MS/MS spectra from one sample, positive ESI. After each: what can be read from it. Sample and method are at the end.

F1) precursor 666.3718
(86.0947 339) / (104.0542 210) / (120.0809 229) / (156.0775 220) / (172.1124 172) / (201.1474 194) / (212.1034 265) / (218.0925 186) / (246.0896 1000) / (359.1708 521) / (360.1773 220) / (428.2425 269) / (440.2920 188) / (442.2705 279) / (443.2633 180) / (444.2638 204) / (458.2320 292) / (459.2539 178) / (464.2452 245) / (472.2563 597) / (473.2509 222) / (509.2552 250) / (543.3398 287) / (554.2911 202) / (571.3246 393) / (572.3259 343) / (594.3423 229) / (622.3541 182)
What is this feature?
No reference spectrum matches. Formula: undetermined. Fragments with one fitting formula: 172.1124 C12H14N+, 120.0809 C8H10N+. RT 4.7 min.

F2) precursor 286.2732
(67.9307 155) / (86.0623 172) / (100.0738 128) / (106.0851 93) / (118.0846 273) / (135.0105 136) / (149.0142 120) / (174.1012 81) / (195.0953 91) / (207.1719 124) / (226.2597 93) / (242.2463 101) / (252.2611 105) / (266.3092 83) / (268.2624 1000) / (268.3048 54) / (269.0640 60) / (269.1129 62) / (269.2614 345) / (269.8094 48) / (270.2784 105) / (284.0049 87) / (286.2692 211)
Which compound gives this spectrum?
The ion is C17H36NO2+. Much of the strong signal is not assigned to this ion. RT 6.0 min.

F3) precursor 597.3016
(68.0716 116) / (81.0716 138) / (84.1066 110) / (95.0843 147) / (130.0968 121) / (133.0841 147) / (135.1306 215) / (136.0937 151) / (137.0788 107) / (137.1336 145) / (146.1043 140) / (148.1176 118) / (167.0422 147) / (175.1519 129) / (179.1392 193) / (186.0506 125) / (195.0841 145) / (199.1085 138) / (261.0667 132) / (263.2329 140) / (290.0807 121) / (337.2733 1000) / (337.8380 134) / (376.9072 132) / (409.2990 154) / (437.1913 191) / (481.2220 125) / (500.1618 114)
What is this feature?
A weak lead: LPI 18:2, C27H49O12P, [M+H]+. RT 6.2 min.

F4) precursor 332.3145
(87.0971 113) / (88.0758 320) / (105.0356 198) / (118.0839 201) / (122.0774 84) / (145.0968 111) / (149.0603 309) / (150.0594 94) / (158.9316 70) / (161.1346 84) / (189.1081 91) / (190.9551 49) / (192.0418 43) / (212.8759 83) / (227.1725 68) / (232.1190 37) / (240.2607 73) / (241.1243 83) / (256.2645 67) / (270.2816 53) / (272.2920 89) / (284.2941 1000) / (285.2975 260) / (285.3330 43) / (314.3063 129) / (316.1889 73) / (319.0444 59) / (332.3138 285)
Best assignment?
Ion formula probably C19H42NO3+. (p = 0.81). RT 6.5 min.
Peak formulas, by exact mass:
- 332.3138 C19H42NO3+ (precursor)
- 314.3063 C19H40NO2+ loss of H2O
- 284.2941 C18H38NO+ loss of CH4O2
- 256.2645 C16H34NO+ loss of C3H8O2
- 88.0758 C4H10NO+

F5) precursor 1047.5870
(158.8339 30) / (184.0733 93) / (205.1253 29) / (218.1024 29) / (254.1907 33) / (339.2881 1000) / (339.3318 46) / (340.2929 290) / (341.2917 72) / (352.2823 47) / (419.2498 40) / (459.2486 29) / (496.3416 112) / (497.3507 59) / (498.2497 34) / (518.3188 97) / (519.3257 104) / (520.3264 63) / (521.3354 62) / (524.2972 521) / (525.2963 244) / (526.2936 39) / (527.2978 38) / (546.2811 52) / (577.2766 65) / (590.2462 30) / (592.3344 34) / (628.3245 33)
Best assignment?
Ion formula probably C48H93N2O18P2+. (p = 0.51). RT 6.6 min.
Peak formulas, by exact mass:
- 352.2823 C21H38NO3+
- 339.2881 C21H39O3+

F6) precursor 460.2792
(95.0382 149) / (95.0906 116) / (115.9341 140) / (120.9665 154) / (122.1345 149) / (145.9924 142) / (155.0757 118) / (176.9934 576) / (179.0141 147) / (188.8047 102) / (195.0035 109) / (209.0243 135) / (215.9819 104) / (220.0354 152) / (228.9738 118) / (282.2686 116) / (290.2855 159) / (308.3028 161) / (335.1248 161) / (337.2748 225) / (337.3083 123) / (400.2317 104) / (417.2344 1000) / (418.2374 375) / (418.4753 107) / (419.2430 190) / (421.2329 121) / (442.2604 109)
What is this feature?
Ion formula probably C21H44NNaO6P+. RT 6.9 min.

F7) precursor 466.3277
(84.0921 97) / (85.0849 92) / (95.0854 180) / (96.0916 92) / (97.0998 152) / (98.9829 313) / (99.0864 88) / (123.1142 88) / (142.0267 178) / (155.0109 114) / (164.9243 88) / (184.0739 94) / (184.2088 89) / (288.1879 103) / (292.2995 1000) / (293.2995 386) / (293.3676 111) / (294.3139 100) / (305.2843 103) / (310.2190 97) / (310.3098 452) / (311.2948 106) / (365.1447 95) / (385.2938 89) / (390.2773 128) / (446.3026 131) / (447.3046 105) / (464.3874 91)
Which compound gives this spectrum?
C23H49NO6P+; most likely C23H48NO6P as [M+H]+. No structure assigned. (p = 0.93). RT 7.0 min.
Peak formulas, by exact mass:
- 390.2773 C20H41NO4P+ loss of C3H8O2
- 311.2948 C20H39O2+
- 310.3098 C20H40NO+
- 305.2843 C21H37O+
- 294.3139 C20H40N+
- 292.2995 C20H38N+
- 155.0109 C3H8O5P+
- 142.0267 C2H9NO4P+
- 95.0854 C7H11+

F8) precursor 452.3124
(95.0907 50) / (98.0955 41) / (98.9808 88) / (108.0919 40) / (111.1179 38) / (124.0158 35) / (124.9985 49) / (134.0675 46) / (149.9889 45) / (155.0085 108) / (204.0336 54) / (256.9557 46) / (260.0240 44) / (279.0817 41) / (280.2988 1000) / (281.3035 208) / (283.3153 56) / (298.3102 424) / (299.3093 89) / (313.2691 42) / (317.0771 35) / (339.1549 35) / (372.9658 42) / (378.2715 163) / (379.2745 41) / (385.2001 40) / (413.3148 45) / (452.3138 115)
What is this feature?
A weak lead: LPE O-17:1, C22H46NO6P, [M+H]+. (p = 0.62). RT 7.1 min.
Peak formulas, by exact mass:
- 452.3138 C22H47NO6P+ (precursor)
- 298.3102 C19H40NO+
- 280.2988 C19H38N+
- 98.0955 C6H12N+

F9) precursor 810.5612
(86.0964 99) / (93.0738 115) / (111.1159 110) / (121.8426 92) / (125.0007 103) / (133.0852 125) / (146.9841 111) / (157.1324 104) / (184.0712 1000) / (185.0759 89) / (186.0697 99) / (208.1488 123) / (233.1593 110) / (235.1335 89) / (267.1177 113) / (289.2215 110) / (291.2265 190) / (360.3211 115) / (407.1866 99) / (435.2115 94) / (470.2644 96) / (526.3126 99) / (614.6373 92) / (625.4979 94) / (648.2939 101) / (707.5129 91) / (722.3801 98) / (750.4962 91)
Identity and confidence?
Ion formula probably C45H81NO9P+. This scan alone may not settle the call. RT 7.2 min.

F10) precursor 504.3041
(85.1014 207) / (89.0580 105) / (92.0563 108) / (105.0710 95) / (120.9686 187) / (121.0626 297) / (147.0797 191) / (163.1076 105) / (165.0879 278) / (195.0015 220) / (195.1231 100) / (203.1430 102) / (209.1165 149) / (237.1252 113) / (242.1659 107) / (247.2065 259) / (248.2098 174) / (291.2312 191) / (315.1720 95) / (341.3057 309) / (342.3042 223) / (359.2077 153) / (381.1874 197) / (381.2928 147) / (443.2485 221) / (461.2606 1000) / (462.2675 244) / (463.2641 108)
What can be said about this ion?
Likely the lipid LPE 18:0 (C23H48NO7P, [M+Na]+). (p = 0.74). RT 7.4 min.
Peak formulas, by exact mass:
- 461.2606 C21H43NaO7P+ loss of C2H5N
- 341.3057 C21H41O3+
- 291.2312 C17H32NaO2+
- 247.2065 C17H27O+
- 209.1165 C12H17O3+
- 203.1430 C14H19O+
- 195.0015 C3H9NaO6P+
- 165.0879 C8H14NaO2+
- 147.0797 C10H11O+
- 121.0626 C6H10NaO+
- 120.9686 C2H2O4P+
- 85.1014 C6H13+

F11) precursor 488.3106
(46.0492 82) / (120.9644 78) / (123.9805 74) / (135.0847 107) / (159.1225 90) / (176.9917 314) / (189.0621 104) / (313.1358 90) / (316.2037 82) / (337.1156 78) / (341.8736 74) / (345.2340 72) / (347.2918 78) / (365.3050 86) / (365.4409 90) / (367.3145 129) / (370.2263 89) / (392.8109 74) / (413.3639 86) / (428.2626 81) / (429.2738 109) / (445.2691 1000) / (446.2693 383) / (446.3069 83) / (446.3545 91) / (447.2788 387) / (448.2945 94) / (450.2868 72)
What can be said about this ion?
Ion formula probably C23H48NNaO6P+. Class: Glycerophospholipids. (p = 0.80). RT 7.5 min.
Peak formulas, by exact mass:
- 445.2691 C21H43NaO6P+ loss of C2H5N
- 347.2918 C21H40NaO2+
- 316.2037 C16H31NO3P+
- 176.9917 C3H7NaO5P+

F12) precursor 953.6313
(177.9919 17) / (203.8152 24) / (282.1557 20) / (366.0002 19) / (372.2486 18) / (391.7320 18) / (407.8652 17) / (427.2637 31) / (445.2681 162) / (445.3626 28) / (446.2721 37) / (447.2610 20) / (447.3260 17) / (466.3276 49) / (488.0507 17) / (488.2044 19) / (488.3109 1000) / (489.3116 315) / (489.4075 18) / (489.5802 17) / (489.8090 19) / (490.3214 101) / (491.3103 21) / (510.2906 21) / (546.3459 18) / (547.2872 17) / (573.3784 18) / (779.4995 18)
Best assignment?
A weak lead: LPE O-18:1, C23H48NO6P, [2M+Na]+. This ion alone may not settle the call. (p = 0.54). RT 7.5 min.

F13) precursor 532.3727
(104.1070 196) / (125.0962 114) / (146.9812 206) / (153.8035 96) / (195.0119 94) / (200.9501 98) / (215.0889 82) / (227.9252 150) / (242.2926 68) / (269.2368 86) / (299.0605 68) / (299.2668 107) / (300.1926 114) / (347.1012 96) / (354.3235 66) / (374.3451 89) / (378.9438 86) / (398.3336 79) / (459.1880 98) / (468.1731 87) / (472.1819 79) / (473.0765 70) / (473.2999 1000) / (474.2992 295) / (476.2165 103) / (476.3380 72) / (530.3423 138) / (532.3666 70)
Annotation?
A weak lead: LPC O-18:0, C26H56NO6P, [M+Na]+. (p = 0.57). RT 7.6 min.
Peak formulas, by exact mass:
- 473.2999 C23H47NaO6P+ loss of C3H9N
- 300.1926 C12H31NO5P+
- 146.9812 C2H5NaO4P+
- 125.0962 C8H13O+
- 104.1070 C5H14NO+

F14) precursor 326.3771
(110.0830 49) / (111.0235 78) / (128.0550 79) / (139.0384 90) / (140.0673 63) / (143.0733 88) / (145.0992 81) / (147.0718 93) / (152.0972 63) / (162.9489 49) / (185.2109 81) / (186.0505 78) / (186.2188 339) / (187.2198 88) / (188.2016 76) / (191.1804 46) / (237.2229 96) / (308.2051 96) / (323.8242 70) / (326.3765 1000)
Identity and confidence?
Ion formula probably C22H48N+. RT 7.6 min.

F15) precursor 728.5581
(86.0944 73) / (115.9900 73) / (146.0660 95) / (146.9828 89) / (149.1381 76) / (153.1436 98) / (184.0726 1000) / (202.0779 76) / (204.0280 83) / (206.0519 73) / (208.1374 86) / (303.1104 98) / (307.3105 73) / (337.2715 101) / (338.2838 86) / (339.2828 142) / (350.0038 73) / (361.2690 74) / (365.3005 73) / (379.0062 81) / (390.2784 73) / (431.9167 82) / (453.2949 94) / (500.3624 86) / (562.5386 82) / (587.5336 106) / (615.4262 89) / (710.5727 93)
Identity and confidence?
Ion formula probably C41H79NO7P+. Class: Glycerophospholipids. (p = 0.74). RT 7.8 min.
Peak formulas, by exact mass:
- 453.2949 C22H46O7P+
- 337.2715 C21H37O3+

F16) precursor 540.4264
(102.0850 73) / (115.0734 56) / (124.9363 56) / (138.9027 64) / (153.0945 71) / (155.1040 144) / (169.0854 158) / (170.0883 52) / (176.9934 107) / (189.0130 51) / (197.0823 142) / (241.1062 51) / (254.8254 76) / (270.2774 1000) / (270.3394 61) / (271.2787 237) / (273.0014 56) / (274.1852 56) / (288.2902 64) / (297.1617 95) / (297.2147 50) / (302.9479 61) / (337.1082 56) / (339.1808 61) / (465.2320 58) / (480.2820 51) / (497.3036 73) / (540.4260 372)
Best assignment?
Ion formula probably C31H58NO6+. (p = 0.57). RT 7.9 min.
Peak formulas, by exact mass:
- 540.4260 C31H58NO6+ (precursor)
- 288.2902 C17H38NO2+
- 270.2774 C17H36NO+
- 241.1062 C12H17O5+
- 197.0823 C13H11NO+•
- 169.0854 C9H13O3+

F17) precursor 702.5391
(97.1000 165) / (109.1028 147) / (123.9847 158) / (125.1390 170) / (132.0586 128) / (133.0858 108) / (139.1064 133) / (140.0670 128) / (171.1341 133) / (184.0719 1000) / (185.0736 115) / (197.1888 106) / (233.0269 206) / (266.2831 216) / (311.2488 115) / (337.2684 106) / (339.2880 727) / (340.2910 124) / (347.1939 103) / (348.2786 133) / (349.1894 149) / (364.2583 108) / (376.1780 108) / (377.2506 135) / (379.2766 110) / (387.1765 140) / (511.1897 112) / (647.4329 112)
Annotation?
Ion formula probably C39H77NO7P+. (p = 0.57). RT 8.0 min.
Peak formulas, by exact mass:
- 364.2583 C22H36O4+•
- 339.2880 C21H39O3+
- 266.2831 C18H36N+
- 197.1888 C13H25O+
- 97.1000 C7H13+

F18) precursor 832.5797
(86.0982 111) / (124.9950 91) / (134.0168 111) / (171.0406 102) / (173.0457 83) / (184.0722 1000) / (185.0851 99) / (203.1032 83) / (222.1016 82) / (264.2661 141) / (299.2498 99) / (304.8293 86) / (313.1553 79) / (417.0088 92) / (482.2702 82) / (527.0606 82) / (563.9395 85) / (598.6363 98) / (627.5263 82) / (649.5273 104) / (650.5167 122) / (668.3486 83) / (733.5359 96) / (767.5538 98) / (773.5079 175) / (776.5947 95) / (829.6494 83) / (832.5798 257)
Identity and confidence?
A weak lead: PC 40:7, C48H82NO8P, [M+H]+. (p = 0.66). RT 8.1 min.
Peak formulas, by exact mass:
- 832.5798 C48H83NO8P+ (precursor)
- 776.5947 C46H83NO6P+ loss of C2O2
- 773.5079 C45H74O8P+ loss of C3H9N
- 767.5538 C44H80O8P+ loss of C4H3N
- 650.5167 C42H68NO4+
- 313.1553 C16H26O4P+
- 171.0406 C4H12O5P+

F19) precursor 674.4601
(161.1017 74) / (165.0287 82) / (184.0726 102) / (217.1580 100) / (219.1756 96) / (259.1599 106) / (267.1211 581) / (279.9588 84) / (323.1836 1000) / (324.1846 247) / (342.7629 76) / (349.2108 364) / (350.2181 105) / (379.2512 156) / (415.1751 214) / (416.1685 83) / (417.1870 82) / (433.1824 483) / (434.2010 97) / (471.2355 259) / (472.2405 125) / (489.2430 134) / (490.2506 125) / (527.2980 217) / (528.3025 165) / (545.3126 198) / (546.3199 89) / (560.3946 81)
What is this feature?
Ion formula probably C39H64NO8+. Class: Benzene and substituted derivatives. This scan alone may not settle the call. (p = 0.84). RT 8.5 min.
Peak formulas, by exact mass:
- 560.3946 C33H54NO6+
- 545.3126 C31H45O8+
- 379.2512 C25H33NO2+•
- 350.2181 C16H32NO7+
- 323.1836 C18H27O5+
- 267.1211 C14H19O5+
- 219.1756 C15H23O+
- 217.1580 C15H21O+

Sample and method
Source: Homo sapiens
Acquired on: maXis
Preparation in this study: Sputum thawed, extracted with ethyl acetate/methanol or ethanol, diluted in methanol with ampicillin standard; UPLC Kinetex C18 column, 0.1% formic acid water/acetonitrile gradient, Bruker maXis impact qTOF.
Sample: material: sputum; method: C18 reversed-phase, positive ESI, maXis qTOF
Study: Cross Sectional CF Sputum Samples
Tags: cystic fibrosis, sputum
MassIVE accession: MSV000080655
